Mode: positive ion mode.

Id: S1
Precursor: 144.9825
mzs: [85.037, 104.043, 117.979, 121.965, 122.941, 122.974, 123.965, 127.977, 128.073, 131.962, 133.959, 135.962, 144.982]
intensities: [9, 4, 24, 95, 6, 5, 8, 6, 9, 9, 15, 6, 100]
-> Reads as inorganic or metal-containing ion. (p = 0.80). Observed at 641 s.

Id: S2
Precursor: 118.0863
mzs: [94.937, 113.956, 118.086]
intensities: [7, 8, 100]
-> Tentative composition C5H12NO2+. A better scan would help confirm this. Observed at 569 s.

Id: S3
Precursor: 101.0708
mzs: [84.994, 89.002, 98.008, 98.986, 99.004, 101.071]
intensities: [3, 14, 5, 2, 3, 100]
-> Tentative composition C4H9N2O+. Observed at 604 s.

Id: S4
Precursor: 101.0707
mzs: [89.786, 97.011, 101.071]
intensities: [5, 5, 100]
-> Tentative composition C4H9N2O+. A better scan would help confirm this. Observed at 588 s.

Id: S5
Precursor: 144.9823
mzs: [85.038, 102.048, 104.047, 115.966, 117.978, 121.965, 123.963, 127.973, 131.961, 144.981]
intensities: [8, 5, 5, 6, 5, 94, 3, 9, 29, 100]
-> Reads as inorganic or metal-containing ion. (p = 0.80). Observed at 671 s.

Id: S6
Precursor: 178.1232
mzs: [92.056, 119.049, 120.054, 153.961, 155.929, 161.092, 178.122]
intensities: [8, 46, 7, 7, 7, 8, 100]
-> The ion is C11H16NO+. A better scan would help confirm this. (p = 0.96). Observed at 600 s.
Fragment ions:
178.122 = precursor
119.049 = C8H7O+ (loss of C3H9N)

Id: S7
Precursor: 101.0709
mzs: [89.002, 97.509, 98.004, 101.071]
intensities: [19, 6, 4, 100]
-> Tentative composition C4H9N2O+. A better scan would help confirm this. Observed at 582 s.

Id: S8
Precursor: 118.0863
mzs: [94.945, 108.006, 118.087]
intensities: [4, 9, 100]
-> The ion is C5H12NO2+. A better scan would help confirm this. Observed at 602 s.

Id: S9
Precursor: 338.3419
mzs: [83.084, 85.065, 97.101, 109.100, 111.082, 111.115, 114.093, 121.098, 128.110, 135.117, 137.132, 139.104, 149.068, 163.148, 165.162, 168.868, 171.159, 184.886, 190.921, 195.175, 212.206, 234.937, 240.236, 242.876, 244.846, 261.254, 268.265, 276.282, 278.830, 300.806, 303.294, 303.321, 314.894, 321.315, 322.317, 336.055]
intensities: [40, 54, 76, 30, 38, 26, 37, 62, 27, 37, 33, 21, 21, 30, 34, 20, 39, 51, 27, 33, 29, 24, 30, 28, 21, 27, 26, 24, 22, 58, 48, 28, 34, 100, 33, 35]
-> Neutral losses: NH3 to 321.315. No formula scored well. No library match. Observed at 563 s.

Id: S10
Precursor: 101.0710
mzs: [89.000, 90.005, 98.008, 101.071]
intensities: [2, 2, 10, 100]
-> Tentative composition C4H9N2O+. A better scan would help confirm this. Observed at 630 s.

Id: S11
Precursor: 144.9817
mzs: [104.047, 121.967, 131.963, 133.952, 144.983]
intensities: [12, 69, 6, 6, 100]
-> Tentative composition C5H2N2NaS+. A better scan would help confirm this. Observed at 581 s.

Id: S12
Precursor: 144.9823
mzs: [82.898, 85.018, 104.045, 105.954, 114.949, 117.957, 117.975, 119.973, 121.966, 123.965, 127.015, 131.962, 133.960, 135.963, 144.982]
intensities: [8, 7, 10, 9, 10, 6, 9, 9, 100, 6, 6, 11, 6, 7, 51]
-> Tentative composition C2H7ClO3P+. A better scan would help confirm this. Some main peaks are unassigned, so the spectrum may be mixed. Observed at 609 s.

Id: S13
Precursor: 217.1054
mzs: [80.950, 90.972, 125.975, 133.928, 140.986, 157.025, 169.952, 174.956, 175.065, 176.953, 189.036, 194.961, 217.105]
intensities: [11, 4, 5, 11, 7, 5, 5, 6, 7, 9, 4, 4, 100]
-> Reads as inorganic or metal-containing ion. A better scan would help confirm this. (p = 0.75). Observed at 664 s.

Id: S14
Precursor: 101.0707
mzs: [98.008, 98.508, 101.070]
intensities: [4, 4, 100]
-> Tentative composition C4H9N2O+. A better scan would help confirm this. Observed at 594 s.

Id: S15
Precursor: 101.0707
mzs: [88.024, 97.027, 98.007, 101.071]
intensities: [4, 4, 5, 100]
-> Likely formula C4H8N2O ([M+H]+, ion C4H9N2O+). Observed at 560 s.

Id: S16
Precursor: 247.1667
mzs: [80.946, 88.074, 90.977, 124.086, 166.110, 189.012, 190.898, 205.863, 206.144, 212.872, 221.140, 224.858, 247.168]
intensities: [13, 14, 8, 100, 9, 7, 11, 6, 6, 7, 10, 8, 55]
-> Tentative composition C12H19N6+. A better scan would help confirm this. (p = 0.86). Observed at 659 s.
Fragment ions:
247.168 = precursor
124.086 = C6H10N3+

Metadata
Organism: Mus musculus
Acquired on: maXis
Preparation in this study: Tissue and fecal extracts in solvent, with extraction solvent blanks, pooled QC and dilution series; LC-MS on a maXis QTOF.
Data set: CalTech murine model autism study
Keywords: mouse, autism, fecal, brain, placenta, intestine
